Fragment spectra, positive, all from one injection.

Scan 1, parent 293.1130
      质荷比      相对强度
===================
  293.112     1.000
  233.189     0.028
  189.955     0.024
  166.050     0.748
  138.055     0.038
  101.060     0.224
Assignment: Tentative formulas, best first: C14H17N2O5+ (78% of fragment height). The first would be C14H16N2O5 as [M+H]+. Assuming C14H17N2O5+: fragments: 166.050 C8H8NO3+, 138.055 C7H8NO2+, 101.060 C5H9O2+. Observed at 2.8 min.

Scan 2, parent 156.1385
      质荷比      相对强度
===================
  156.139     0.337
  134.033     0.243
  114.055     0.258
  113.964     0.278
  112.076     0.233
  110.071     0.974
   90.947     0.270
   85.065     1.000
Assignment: The ion is C9H18NO+. Observed at 2.8 min.

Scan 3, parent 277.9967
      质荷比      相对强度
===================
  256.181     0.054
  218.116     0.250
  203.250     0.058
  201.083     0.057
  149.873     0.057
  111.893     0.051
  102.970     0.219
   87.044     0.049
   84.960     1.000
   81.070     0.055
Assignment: Likely inorganic or metal-containing ion. Observed at 2.7 min.

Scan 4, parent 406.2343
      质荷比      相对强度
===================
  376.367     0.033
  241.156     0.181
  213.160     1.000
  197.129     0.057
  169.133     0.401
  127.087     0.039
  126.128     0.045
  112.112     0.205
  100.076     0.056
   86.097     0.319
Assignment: C21H32N3O5+; most likely C21H31N3O5 as [M+H]+. No structure assigned. This scan alone may not settle the call. Observed at 2.9 min.
Peak assignments: 241.156 = C12H21N2O3+; 213.160 = C11H21N2O2+; 197.129 = C10H17N2O2+; 169.133 = C9H17N2O+; 126.128 = C8H16N+; 112.112 = C7H14N+; 100.076 = C5H10NO+; 86.097 = C5H12N+

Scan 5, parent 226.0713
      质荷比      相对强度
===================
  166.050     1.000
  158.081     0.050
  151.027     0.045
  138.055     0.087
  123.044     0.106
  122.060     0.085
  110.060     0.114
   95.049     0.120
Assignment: [M+H]+ of C10H11NO5; best candidate, uncertain: HDMBOA, COc1ccc2c(c1)OC(O)C(=O)N2OC. Observed at 2.7 min.
Chance of each structure for C10H11NO5 [M+H]+: 66% HDMBOA, COc1ccc2c(c1)OC(O)C(=O)N2OC; 4% 4-hydroxy-2,7-dimethoxy-1,4-benzoxazin-3-one, COc1ccc2c(c1)OC(OC)C(=O)N2O; 3% COC(=O)C(=O)Nc1cc(OC)ccc1O (in silico); 27% other
Peak assignments: 166.050 = C8H8NO3+; 138.055 = C7H8NO2+; 123.044 = C7H7O2+; 122.060 = C7H8NO+; 110.060 = C6H8NO+; 95.049 = C6H7O+

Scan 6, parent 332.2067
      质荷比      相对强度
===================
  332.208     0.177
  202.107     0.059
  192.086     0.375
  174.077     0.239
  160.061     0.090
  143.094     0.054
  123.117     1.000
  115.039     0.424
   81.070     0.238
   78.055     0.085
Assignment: Tentative composition C16H30NO6+. Observed at 2.9 min.
Peak assignments: 332.208 = C16H30NO6+ precursor; 202.107 = C9H16NO4+; 192.086 = C7H14NO5+; 174.077 = C7H12NO4+; 160.061 = C6H10NO4+; 123.117 = C9H15+; 115.039 = C5H7O3+; 81.070 = C6H9+; 78.055 = C2H8NO2+

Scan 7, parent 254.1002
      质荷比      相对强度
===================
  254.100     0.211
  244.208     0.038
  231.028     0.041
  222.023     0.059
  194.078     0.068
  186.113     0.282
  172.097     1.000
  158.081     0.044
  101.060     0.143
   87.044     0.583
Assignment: [M+Na]+ of C10H17NO5; best candidate, uncertain: 2-[acetyl(2-acetyloxyethyl)amino]ethyl acetate, CC(=O)OCCN(CCOC(C)=O)C(C)=O. Likely class: Carboxylic acids and derivatives. Observed at 2.7 min.
Chance of each structure for C10H17NO5 [M+Na]+: 63% 2-[acetyl(2-acetyloxyethyl)amino]ethyl acetate, CC(=O)OCCN(CCOC(C)=O)C(C)=O; 37% other
Peak assignments: 254.100 = C10H17NNaO5+ precursor; 194.078 = C8H13NNaO3+; 186.113 = C9H16NO3+; 172.097 = C8H14NO3+; 158.081 = C7H12NO3+; 101.060 = C5H9O2+; 87.044 = C4H7O2+

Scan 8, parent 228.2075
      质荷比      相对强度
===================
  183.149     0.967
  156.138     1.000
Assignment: Tentative composition C12H26N3O+. Observed at 2.8 min.
Peak assignments: 183.149 = C10H19N2O+; 156.138 = C9H18NO+

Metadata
Source: Zea mays, Bacillus subtilis
Acquired on: Q-Exactive
Preparation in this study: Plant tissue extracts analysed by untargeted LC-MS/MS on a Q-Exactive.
Sample: material: root; time: time point T4
Title: Corn Time Laps II
Keywords: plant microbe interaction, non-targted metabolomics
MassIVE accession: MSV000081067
